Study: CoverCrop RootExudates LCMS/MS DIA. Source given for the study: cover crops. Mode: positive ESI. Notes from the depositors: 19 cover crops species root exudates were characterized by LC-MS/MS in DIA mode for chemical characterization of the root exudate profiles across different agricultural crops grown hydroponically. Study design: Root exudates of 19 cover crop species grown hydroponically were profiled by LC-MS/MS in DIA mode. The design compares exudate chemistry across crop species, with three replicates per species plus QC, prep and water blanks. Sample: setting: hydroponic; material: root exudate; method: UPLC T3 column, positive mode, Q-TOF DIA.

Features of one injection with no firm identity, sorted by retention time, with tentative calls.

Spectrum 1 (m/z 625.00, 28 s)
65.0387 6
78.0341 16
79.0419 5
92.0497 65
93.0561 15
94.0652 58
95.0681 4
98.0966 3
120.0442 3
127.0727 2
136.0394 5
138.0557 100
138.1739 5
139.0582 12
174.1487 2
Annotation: Reads as inorganic or metal-containing ion. This scan alone may not settle the call.

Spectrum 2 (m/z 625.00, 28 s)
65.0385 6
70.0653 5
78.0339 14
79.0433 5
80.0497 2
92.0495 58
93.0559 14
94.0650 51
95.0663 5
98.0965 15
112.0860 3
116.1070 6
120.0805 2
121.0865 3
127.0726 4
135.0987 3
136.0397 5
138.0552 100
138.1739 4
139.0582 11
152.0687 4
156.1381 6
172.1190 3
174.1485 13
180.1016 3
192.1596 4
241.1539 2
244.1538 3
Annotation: Reads as inorganic or metal-containing ion. This scan alone may not settle the call.

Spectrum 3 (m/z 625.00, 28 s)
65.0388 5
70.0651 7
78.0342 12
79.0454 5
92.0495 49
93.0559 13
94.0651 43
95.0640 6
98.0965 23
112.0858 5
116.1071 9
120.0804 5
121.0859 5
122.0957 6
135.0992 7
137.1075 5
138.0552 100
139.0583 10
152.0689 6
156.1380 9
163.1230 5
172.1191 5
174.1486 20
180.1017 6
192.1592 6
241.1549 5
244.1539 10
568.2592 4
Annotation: Reads as inorganic or metal-containing ion. This scan alone may not settle the call.
